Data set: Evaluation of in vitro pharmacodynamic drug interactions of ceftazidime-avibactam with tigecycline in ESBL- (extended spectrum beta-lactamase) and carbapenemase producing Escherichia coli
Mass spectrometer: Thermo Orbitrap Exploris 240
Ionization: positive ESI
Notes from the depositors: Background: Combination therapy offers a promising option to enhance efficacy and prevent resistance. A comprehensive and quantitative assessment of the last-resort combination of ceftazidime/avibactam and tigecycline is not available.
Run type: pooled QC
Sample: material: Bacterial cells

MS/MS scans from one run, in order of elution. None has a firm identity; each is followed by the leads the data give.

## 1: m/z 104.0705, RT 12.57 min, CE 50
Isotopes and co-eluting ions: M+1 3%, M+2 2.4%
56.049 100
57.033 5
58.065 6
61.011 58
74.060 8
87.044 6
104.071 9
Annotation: C4H10NO2+; most likely C4H9NO2 as [M+H]+. No structure assigned.
Possible structures for C4H9NO2 [M+H]+ (probability): (3-aminooxetan-3-yl)methanol, NC1(CO)COC1, p=0.11 | none of these, p=0.89
Peaks: m/z 56.049 C3H6N+ (CH4O2 lost) | m/z 57.033 C3H5O+ (CH5NO lost) | m/z 58.065 C3H8N+ (CH2O2 lost) | m/z 74.060 C3H8NO+ (CH2O lost) | m/z 87.044 C4H7O2+ (NH3 lost) | m/z 104.071 precursor

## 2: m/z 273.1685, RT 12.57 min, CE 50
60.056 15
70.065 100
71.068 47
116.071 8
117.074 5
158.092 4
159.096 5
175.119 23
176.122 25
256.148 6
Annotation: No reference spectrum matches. No formula scored well. Small ions: 70.065 C4H8N+. Possible markers: 70.065 (proline immonium). The spectrum may be mixed.

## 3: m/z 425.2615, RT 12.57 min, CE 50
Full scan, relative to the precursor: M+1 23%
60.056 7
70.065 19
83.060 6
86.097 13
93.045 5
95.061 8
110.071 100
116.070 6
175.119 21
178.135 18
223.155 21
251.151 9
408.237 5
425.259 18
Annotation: [M+H]+ of C18H32N8O4; a weak lead is CC(C)CC(NC(=O)C(N)Cc1cnc[nH]1)C(=O)NC(CCCN=C(N)N)C(=O)O or something close to it.
Possible structures for C18H32N8O4 [M+H]+ (probability): CC(C)CC(NC(=O)C(N)Cc1cnc[nH]1)C(=O)NC(CCCN=C(N)N)C(=O)O, p=0.17 | histidylisoleucylarginine, CCC(C)C(NC(=O)C(N)Cc1cnc[nH]1)C(=O)NC(CCCN=C(N)N)C(=O)O, p=0.11 | none of these, p=0.72
Peaks: m/z 70.065 C4H8N+ | m/z 83.060 C4H7N2+ | m/z 86.097 C5H12N+ | m/z 93.045 C5H5N2+ | m/z 95.061 C5H7N2+ | m/z 110.071 C5H8N3+ | m/z 116.070 C5H10NO2+ | m/z 175.119 C6H15N4O2+ | m/z 178.135 C10H16N3+ | m/z 223.155 C11H19N4O+ | m/z 425.259 precursor

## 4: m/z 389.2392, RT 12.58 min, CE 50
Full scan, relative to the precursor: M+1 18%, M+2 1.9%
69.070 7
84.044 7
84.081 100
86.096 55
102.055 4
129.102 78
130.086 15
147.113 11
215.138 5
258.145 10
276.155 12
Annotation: [M+H]+ of C17H32N4O6; a weak lead is Lys-Ile-Glu, CCC(C)C(NC(=O)C(N)CCCCN)C(=O)NC(CCC(=O)O)C(=O)O or something close to it.
Possible structures for C17H32N4O6 [M+H]+ (probability): Lys-Ile-Glu, CCC(C)C(NC(=O)C(N)CCCCN)C(=O)NC(CCC(=O)O)C(=O)O, p=0.30 | Lys-Leu-Glu, CC(C)CC(NC(=O)C(N)CCCCN)C(=O)NC(CCC(=O)O)C(=O)O, p=0.11 | none of these, p=0.59
Peaks: m/z 69.070 C5H9+ | m/z 84.044 C4H6NO+ | m/z 84.081 C5H10N+ | m/z 86.096 C5H12N+ | m/z 102.055 C4H8NO2+ | m/z 129.102 C6H13N2O+ | m/z 130.086 C6H12NO2+ | m/z 147.113 C6H15N2O2+ | m/z 215.138 C10H19N2O3+ (C7H14N2O3 lost) | m/z 258.145 C11H20N3O4+ (C6H13NO2 lost) | m/z 276.155 C11H22N3O5+ (C6H11NO lost)

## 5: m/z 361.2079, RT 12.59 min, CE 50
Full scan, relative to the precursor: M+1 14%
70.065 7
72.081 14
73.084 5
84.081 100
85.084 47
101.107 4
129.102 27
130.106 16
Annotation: [M+H]+ of C15H28N4O6; a weak lead is Lys-Val-Asp, CC(C)C(NC(=O)C(N)CCCCN)C(=O)NC(CC(=O)O)C(=O)O or something close to it.
Possible structures for C15H28N4O6 [M+H]+ (probability): Lys-Val-Asp, CC(C)C(NC(=O)C(N)CCCCN)C(=O)NC(CC(=O)O)C(=O)O, p=0.18 | none of these, p=0.82
Peaks: m/z 70.065 C4H8N+ | m/z 72.081 C4H10N+ | m/z 84.081 C5H10N+ | m/z 101.107 C5H13N2+ | m/z 129.102 C6H13N2O+

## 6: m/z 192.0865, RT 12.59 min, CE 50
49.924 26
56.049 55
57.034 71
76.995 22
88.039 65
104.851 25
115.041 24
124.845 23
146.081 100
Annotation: C7H14NO5+; most likely C7H13NO5 as [M+H]+. No structure assigned.
Peaks: m/z 56.049 C3H6N+ (C4H8O5 lost) | m/z 57.034 C3H5O+ (C4H9NO4 lost) | m/z 88.039 C3H6NO2+ (C4H8O3 lost) | m/z 146.081 C6H12NO3+ (CH2O2 lost)

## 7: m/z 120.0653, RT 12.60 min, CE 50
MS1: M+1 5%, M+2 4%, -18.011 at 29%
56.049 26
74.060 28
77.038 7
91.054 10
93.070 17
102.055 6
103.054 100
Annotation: Ion formula C4H10NO3+; adduct and structure open.

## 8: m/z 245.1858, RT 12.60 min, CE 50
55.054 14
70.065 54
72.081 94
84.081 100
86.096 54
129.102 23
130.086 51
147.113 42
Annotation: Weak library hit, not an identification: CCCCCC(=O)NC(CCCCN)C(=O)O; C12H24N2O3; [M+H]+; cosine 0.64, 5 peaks. No formula scored well. Small ions: 147.113 C6H15N2O2+, 130.086 C6H12NO2+, 129.102 C6H13N2O+, 86.096 C5H12N+, 84.081 C5H10N+, 72.081 C4H10N+, 70.065 C4H8N+, 55.054 C4H7+. Possible markers: 86.096 (leucine or isoleucine immonium), 84.081 (lysine or pipecolate immonium), 70.065 (proline immonium).

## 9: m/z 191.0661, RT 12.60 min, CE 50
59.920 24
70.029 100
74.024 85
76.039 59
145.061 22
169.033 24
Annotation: [M+H]+ of C6H10N2O5; best candidate, uncertain: H-ASP(GLY-OH)-OH, NC(CC(=O)NCC(=O)O)C(=O)O. Class: Carboxylic acids and derivatives.
Possible structures for C6H10N2O5 [M+H]+ (probability): H-ASP(GLY-OH)-OH, NC(CC(=O)NCC(=O)O)C(=O)O, p=0.56 | NC(CC(=O)O)C(=O)NCC(=O)O, p=0.08 | none of these, p=0.36
Peaks: m/z 70.029 C3H4NO+ (C3H7NO4 lost) | m/z 74.024 C2H4NO2+ (C4H7NO3 lost) | m/z 76.039 C2H6NO2+ (C4H5NO3 lost) | m/z 145.061 C5H9N2O3+ (CH2O2 lost)

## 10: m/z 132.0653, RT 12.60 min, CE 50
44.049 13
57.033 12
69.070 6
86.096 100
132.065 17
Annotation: Ion formula C5H10NO3+; adduct and structure open. Some main peaks are unassigned, so the spectrum may be mixed. The spectrum may be mixed.

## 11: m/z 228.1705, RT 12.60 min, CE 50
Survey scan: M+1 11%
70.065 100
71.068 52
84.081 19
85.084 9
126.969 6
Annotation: C11H22N3O2+; most likely C11H21N3O2 as [M+H]+. No structure assigned. A better scan would help confirm this.
Peaks: m/z 70.065 C4H8N+ (C7H14N2O2 lost) | m/z 84.081 C5H10N+ (C6H12N2O2 lost)

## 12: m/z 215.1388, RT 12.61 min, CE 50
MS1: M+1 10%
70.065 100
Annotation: Likely H-Pro-Val-OH, CC(C)C(NC(=O)C1CCCN1)C(=O)O or a close isomer (C10H18N2O3, [M+H]+). Class: Carboxylic acids and derivatives.
Possible structures for C10H18N2O3 [M+H]+ (probability): H-Pro-Val-OH, CC(C)C(NC(=O)C1CCCN1)C(=O)O, p=0.78 | none of these, p=0.22
Peaks: m/z 70.065 C4H8N+ (C6H11NO3 lost)

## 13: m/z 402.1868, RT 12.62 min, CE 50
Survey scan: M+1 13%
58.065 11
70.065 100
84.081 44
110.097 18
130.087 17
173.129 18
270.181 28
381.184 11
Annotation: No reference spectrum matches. Candidate ion formulas, none certain: C17H28N3O8+, score 0.89. If right, neutral C17H27N3O8, [M+H]+. If C17H28N3O8+: fragments: 270.181 C13H24N3O3+, 173.129 C8H17N2O2+, 130.087 C6H12NO2+, 110.097 C7H12N+, 84.081 C5H10N+, 70.065 C4H8N+, 58.065 C3H8N+.

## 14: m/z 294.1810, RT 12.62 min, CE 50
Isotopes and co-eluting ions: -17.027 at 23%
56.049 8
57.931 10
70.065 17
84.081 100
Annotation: Tentative composition C15H24N3O3+.
Peaks: m/z 56.049 C3H6N+ | m/z 70.065 C4H8N+ | m/z 84.081 C5H10N+

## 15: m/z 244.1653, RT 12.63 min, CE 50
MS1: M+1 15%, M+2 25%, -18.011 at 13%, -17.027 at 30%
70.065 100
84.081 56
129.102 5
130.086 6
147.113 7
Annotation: [M+H]+ of C11H21N3O3; a weak lead is Lysylproline, NCCCCC(N)C(=O)N1CCCC1C(=O)O or something close to it. Class: Carboxylic acids and derivatives.
Possible structures for C11H21N3O3 [M+H]+ (probability): Lysylproline, NCCCCC(N)C(=O)N1CCCC1C(=O)O, p=0.17 | prolyllysine, NCCCCC(NC(=O)C1CCCN1)C(=O)O, p=0.14 | none of these, p=0.69
Peaks: m/z 70.065 C4H8N+ (C7H14N2O3 lost) | m/z 84.081 C5H10N+ (C6H12N2O3 lost) | m/z 129.102 C6H13N2O+ (C5H9NO2 lost) | m/z 130.086 C6H12NO2+ (C5H10N2O lost) | m/z 147.113 C6H15N2O2+ (C5H7NO lost)

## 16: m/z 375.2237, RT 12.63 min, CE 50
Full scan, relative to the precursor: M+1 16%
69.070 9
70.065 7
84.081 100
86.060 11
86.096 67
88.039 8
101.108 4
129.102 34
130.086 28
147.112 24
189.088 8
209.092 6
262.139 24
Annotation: C16H31N4O6+; most likely C16H30N4O6 as [M+H]+. No structure assigned.
Possible structures for C16H30N4O6 [M+H]+ (probability): isoleucylaspartyllysine, CCC(C)C(N)C(=O)NC(CC(=O)O)C(=O)NC(CCCCN)C(=O)O, p=0.24 | leucylaspartyllysine, CC(C)CC(N)C(=O)NC(CC(=O)O)C(=O)NC(CCCCN)C(=O)O, p=0.07 | none of these, p=0.69
Peaks: m/z 69.070 C5H9+ | m/z 70.065 C4H8N+ | m/z 84.081 C5H10N+ | m/z 86.060 C4H8NO+ | m/z 86.096 C5H12N+ | m/z 88.039 C3H6NO2+ | m/z 101.108 C5H13N2+ | m/z 129.102 C6H13N2O+ | m/z 130.086 C6H12NO2+ | m/z 147.112 C6H15N2O2+ | m/z 189.088 C7H13N2O4+ (C9H18N2O2 lost) | m/z 262.139 C10H20N3O5+ (C6H11NO lost)

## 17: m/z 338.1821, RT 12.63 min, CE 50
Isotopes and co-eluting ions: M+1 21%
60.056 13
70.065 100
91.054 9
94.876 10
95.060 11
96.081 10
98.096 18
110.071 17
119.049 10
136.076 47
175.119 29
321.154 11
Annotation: Likely Kyotorphin, N=C(N)NCCCC(NC(=O)C(N)Cc1ccc(O)cc1)C(=O)O or a close isomer (C15H23N5O4, [M+H]+).
Possible structures for C15H23N5O4 [M+H]+ (probability): Kyotorphin, N=C(N)NCCCC(NC(=O)C(N)Cc1ccc(O)cc1)C(=O)O, p=0.79 | none of these, p=0.21
Peaks: m/z 70.065 C4H8N+ | m/z 91.054 C7H7+ | m/z 95.060 C5H7N2+ | m/z 96.081 C6H10N+ | m/z 98.096 C6H12N+ | m/z 110.071 C5H8N3+ | m/z 119.049 C8H7O+ | m/z 136.076 C8H10NO+ | m/z 175.119 C6H15N4O2+ (C9H9NO2 lost)

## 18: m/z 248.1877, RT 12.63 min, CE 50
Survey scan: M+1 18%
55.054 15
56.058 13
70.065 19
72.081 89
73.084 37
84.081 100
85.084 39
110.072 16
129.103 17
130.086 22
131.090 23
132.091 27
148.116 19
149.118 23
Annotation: C11H24N3O3+; most likely C11H23N3O3 as [M+H]+. No structure assigned. Class: Carboxylic acids and derivatives. The selected precursor is its M+2 isotope peak.

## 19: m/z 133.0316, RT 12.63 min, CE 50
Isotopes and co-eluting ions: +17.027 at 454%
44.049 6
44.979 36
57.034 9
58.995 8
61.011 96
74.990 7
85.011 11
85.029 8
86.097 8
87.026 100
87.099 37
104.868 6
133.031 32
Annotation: C5H9O2S+; most likely C5H8O2S as [M+H]+. No structure assigned.
Possible structures for C5H8O2S [M+H]+ (probability): 3-methylsulfanyloxolan-2-one, CSC1CCOC1=O, p=0.19 | none of these, p=0.81
Peaks: m/z 44.979 CHS+ (C4H8O2 lost) | m/z 57.034 C3H5O+ (C2H4OS lost) | m/z 58.995 C2H3S+ (C3H6O2 lost) | m/z 61.011 C2H5S+ (C3H4O2 lost) | m/z 74.990 C2H3OS+ (C3H6O lost) | m/z 85.011 C4H5S+ (CH4O2 lost) | m/z 85.029 C4H5O2+ (CH4S lost) | m/z 87.026 C4H7S+ (CH2O2 lost) | m/z 133.031 precursor

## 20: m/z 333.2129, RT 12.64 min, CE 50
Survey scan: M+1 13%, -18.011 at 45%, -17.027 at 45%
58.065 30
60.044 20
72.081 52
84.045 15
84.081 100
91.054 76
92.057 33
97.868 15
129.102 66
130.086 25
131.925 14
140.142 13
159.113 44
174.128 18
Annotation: [M+H]+ of C14H28N4O5; a weak lead is valylseryllysine, CC(C)C(N)C(=O)NC(CO)C(=O)NC(CCCCN)C(=O)O or something close to it.
Possible structures for C14H28N4O5 [M+H]+ (probability): valylseryllysine, CC(C)C(N)C(=O)NC(CO)C(=O)NC(CCCCN)C(=O)O, p=0.36 | serylvalyllysine, CC(C)C(NC(=O)C(N)CO)C(=O)NC(CCCCN)C(=O)O, p=0.08 | none of these, p=0.56
Peaks: m/z 58.065 C3H8N+ | m/z 60.044 C2H6NO+ | m/z 72.081 C4H10N+ | m/z 84.045 C4H6NO+ | m/z 84.081 C5H10N+ | m/z 91.054 C7H7+ | m/z 129.102 C6H13N2O+ | m/z 130.086 C6H12NO2+ | m/z 140.142 C9H18N+ (C5H11N3O5 lost) | m/z 159.113 C7H15N2O2+ (C7H14N2O3 lost) | m/z 174.128 C12H16N+ (C2H13N3O5 lost)

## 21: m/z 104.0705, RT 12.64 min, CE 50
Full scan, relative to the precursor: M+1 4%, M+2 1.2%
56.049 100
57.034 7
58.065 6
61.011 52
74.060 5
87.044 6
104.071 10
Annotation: C4H10NO2+; most likely C4H9NO2 as [M+H]+. No structure assigned.
Possible structures for C4H9NO2 [M+H]+ (probability): (3-aminooxetan-3-yl)methanol, NC1(CO)COC1, p=0.11 | none of these, p=0.89
Peaks: m/z 56.049 C3H6N+ (CH4O2 lost) | m/z 57.034 C3H5O+ (CH5NO lost) | m/z 58.065 C3H8N+ (CH2O2 lost) | m/z 74.060 C3H8NO+ (CH2O lost) | m/z 87.044 C4H7O2+ (NH3 lost) | m/z 104.071 precursor

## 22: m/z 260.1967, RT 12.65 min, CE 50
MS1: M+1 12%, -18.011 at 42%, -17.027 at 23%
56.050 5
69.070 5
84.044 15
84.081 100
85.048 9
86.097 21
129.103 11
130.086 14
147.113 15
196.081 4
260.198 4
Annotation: [M+H]+ of C12H25N3O3; a weak lead is H-Lys-Leu-OH, CC(C)CC(NC(=O)C(N)CCCCN)C(=O)O or something close to it.
Possible structures for C12H25N3O3 [M+H]+ (probability): H-Lys-Leu-OH, CC(C)CC(NC(=O)C(N)CCCCN)C(=O)O, p=0.55 | Lysyl-Isoleucine, CCC(C)C(NC(=O)C(N)CCCCN)C(=O)O, p=0.04 | none of these, p=0.41
Peaks: m/z 56.050 C3H6N+ | m/z 69.070 C5H9+ (C7H17N3O3 lost) | m/z 84.044 C4H6NO+ (C8H20N2O2 lost) | m/z 84.081 C5H10N+ (C7H16N2O3 lost) | m/z 86.097 C5H12N+ (C7H14N2O3 lost) | m/z 129.103 C6H13N2O+ (C6H13NO2 lost) | m/z 130.086 C6H12NO2+ (C6H14N2O lost) | m/z 147.113 C6H15N2O2+ (C6H11NO lost) | m/z 260.198 precursor

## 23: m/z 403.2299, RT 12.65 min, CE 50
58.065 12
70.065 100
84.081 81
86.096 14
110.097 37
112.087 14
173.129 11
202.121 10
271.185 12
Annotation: C16H31N6O6+; most likely C16H30N6O6 as [M+H]+. No structure assigned. A better scan would help confirm this. The spectrum may be mixed.
Peaks: m/z 58.065 C3H8N+ | m/z 70.065 C4H8N+ | m/z 84.081 C5H10N+ | m/z 86.096 C5H12N+ | m/z 110.097 C7H12N+ | m/z 112.087 C5H10N3+ | m/z 173.129 C8H17N2O2+

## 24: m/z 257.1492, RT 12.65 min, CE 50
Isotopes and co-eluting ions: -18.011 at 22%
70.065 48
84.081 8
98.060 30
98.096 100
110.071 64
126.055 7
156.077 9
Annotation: C12H21N2O4+; most likely C12H20N2O4 as [M+H]+. No structure assigned. Class: Carboxylic acids and derivatives.
Possible structures for C12H20N2O4 [M+H]+ (probability): CCC(C)C(NC(=O)CN1CCCC1=O)C(=O)O, p=0.10 | CC(C)CC(NC(=O)C1CCCN1C=O)C(=O)O (in silico), p=0.06 | CCC(C)C(NC(=O)C1CCCN1C=O)C(=O)O (in silico), p=0.05 | CC(C)CC(NC(=O)CN1CCCC1=O)C(=O)O, p=0.03 | none of these, p=0.76
Peaks: m/z 70.065 C4H8N+ (C8H13NO4 lost) | m/z 84.081 C5H10N+ (C7H11NO4 lost) | m/z 98.060 C5H8NO+ (C7H13NO3 lost) | m/z 98.096 C6H12N+ (C6H9NO4 lost) | m/z 126.055 C6H8NO2+ (C6H13NO2 lost)

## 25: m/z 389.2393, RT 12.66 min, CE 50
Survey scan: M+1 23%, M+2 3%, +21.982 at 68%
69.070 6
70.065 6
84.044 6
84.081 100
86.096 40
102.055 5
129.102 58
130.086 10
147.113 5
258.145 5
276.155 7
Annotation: [M+H]+ of C17H32N4O6; a weak lead is Lys-Ile-Glu, CCC(C)C(NC(=O)C(N)CCCCN)C(=O)NC(CCC(=O)O)C(=O)O or something close to it. Class: Polypeptides.
Possible structures for C17H32N4O6 [M+H]+ (probability): Lys-Ile-Glu, CCC(C)C(NC(=O)C(N)CCCCN)C(=O)NC(CCC(=O)O)C(=O)O, p=0.30 | Lys-Leu-Glu, CC(C)CC(NC(=O)C(N)CCCCN)C(=O)NC(CCC(=O)O)C(=O)O, p=0.11 | none of these, p=0.59
Peaks: m/z 69.070 C5H9+ | m/z 70.065 C4H8N+ | m/z 84.044 C4H6NO+ | m/z 84.081 C5H10N+ | m/z 86.096 C5H12N+ | m/z 102.055 C4H8NO2+ | m/z 129.102 C6H13N2O+ | m/z 130.086 C6H12NO2+ | m/z 147.113 C6H15N2O2+ | m/z 258.145 C11H20N3O4+ (C6H13NO2 lost) | m/z 276.155 C11H22N3O5+ (C6H11NO lost)

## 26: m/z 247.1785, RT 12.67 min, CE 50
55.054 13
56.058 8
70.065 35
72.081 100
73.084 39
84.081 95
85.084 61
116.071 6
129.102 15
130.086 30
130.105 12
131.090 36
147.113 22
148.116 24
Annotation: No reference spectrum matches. No formula scored well. Small ions: 129.102 C6H13N2O+, 116.071 C5H10NO2+, 84.081 C5H10N+, 72.081 C4H10N+, 70.065 C4H8N+, 55.054 C4H7+. Possible markers: 84.081 (lysine or pipecolate immonium), 70.065 (proline immonium). The spectrum may be mixed.

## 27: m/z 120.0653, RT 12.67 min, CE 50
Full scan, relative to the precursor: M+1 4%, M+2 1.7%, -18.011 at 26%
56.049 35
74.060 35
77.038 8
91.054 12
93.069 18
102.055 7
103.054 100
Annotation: Ion formula C4H10NO3+; adduct and structure open.

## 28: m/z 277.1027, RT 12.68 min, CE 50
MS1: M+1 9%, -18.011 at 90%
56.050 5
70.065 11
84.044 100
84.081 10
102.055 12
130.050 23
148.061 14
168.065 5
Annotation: [M+H]+ of C10H16N2O7; a weak lead is Glu-glu, NC(CCC(=O)O)C(=O)NC(CCC(=O)O)C(=O)O or something close to it. Class: Carboxylic acids and derivatives.
Possible structures for C10H16N2O7 [M+H]+ (probability): Glu-glu, NC(CCC(=O)O)C(=O)NC(CCC(=O)O)C(=O)O, p=0.69 | .gamma.-Glutamyl-L-glutamic Acid, NC(CCC(=O)NC(CCC(=O)O)C(=O)O)C(=O)O, p=0.07 | none of these, p=0.24
Peaks: m/z 56.050 C3H6N+ | m/z 70.065 C4H8N+ | m/z 84.044 C4H6NO+ (C6H11NO6 lost) | m/z 84.081 C5H10N+ (C5H7NO7 lost) | m/z 102.055 C4H8NO2+ (C6H9NO5 lost) | m/z 130.050 C5H8NO3+ (C5H9NO4 lost) | m/z 148.061 C5H10NO4+ (C5H7NO3 lost) | m/z 168.065 C8H10NO3+ (C2H7NO4 lost)

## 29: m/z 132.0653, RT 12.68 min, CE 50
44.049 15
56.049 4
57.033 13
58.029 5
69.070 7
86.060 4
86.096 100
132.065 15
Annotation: Ion formula C5H10NO3+; adduct and structure open. Some main peaks are unassigned, so the spectrum may be mixed. The spectrum may be mixed.
